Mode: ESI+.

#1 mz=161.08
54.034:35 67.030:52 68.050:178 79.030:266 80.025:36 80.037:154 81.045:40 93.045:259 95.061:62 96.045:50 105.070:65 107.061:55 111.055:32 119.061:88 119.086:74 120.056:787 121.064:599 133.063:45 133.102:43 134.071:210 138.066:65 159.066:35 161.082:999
Small ions: 107.061 C6H7N2+, 96.045 C5H6NO+, 95.061 C5H7N2+, 93.045 C5H5N2+, 81.045 C4H5N2+, 79.030 C4H3N2+, 68.050 C4H6N+, 67.030 C3H3N2+. RT 551 s.

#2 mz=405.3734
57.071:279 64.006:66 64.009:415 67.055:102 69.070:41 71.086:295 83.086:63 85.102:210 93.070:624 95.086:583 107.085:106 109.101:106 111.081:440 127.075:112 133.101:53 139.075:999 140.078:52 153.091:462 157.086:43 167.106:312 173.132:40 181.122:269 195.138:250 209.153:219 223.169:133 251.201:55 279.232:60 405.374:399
Small ions: 127.075 C7H11O2+, 111.081 C7H11O+, 109.101 C8H13+, 107.085 C8H11+, 95.086 C7H11+, 93.070 C7H9+, 85.102 C6H13+, 83.086 C6H11+, 71.086 C5H11+, 67.055 C5H7+, 57.071 C4H9+. RT 552 s.

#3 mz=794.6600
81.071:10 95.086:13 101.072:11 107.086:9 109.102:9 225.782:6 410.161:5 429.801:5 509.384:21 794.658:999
Small ions: 109.102 C8H13+, 107.086 C8H11+, 101.072 C4H9N2O+, 95.086 C7H11+. RT 556 s.

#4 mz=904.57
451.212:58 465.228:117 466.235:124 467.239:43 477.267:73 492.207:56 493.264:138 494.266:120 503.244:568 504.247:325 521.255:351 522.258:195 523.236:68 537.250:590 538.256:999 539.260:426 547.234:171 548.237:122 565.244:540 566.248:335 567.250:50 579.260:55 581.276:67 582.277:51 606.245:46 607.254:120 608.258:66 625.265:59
Likely formula C55H74N4O7 ([M+H]+, ion C55H75N4O7+). Likely class: Tetrapyrroles and derivatives. The selected precursor is its M+1 isotope peak. Estimated probability 0.79. RT 558 s.

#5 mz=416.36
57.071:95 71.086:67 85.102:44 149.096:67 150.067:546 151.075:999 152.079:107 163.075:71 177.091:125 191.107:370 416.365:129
Small ions: 149.096 C10H13O+, 71.086 C5H11+, 57.071 C4H9+. RT 558 s.

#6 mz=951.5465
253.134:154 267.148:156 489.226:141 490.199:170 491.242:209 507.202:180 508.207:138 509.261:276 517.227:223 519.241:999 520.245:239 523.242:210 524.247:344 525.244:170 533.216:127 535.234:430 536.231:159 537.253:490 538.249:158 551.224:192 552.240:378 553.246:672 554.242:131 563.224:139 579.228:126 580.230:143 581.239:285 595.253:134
No confident match or formula. RT 558 s.

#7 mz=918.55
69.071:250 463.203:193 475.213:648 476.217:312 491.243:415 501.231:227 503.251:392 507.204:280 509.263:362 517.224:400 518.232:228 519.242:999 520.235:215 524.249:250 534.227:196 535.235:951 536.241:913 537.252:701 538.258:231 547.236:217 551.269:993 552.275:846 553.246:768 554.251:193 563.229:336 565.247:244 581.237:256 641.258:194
Small ions: 69.071 C5H9+. RT 559 s.

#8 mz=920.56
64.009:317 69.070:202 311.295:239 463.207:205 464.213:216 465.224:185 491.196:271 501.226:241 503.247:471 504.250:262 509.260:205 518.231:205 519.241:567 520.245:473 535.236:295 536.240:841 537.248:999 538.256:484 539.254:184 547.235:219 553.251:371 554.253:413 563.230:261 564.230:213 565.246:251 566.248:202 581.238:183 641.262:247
Tentative composition C55H75N4O8+. The selected precursor is its M+1 isotope peak. Estimated probability 0.66. RT 559 s.

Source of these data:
Organism: Euphorbiaceae
Instrument: Q-Exactive Plus
Study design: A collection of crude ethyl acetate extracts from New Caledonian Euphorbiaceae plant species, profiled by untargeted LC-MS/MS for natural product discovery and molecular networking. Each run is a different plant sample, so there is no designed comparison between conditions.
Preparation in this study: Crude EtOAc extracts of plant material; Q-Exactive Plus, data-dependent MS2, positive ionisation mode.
Extract: ethyl acetate
Method: Q-Exactive Plus, ddMS2, positive mode
Material: plant crude extract
Setting: New Caledonia
Study: New Caledonian Euphorbiaceae part1
